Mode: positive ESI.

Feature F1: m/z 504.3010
[161.0809,55](C7H13O4+) [133.0859,204](C6H13O3+) [117.0545,1000](C5H9O3+) [107.0701,27] [103.0387,22] [89.0595,337](C4H9O2+) [87.0438,69](C4H7O2+) [59.0489,81](C3H7O+)
Assignment: [M+NH4]+ of C21H42O12, probably COC(=O)COCCOCCOCCOCCOCCOCCOCCOCCOCCO. Estimated probability 0.79. Observed at 7.1 min.
Ranked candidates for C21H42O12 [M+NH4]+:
COC(=O)COCCOCCOCCOCCOCCOCCOCCOCCOCCO (0.79)
other (0.21)

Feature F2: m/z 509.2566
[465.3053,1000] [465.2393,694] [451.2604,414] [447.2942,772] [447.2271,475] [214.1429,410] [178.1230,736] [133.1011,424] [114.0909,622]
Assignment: Ion formula C21H42NaO12+; adduct and structure open. This ion alone may not settle the call. Observed at 7.2 min.

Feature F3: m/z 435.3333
[435.3329,1000](C24H43N4O3+ (precursor)) [326.2828,100] [234.8522,46] [226.1916,112](C12H24N3O+) [210.1491,342](C12H20NO2+) [209.1652,375](C12H21N2O+) [182.1539,55](C11H20NO+) [166.1584,179](C11H20N+) [100.1120,154](C6H14N+) [95.0379,51] [68.9543,45] [58.9438,42] [55.0442,42]
Assignment: Best ion formula, uncertain: C24H43N4O3+. This scan alone may not settle the call. Estimated probability 0.79. Observed at 7.2 min.

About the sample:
Source given for the study: environmental samples
Instrument: Q Exactive
Study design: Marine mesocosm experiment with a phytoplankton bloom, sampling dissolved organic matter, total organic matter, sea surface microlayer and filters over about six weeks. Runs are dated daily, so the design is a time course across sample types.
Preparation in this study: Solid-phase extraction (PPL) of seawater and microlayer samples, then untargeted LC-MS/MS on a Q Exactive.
Setting: seaspray mesocosm
Material: total organic matter
Extract: solid-phase extraction (PPL)
Project: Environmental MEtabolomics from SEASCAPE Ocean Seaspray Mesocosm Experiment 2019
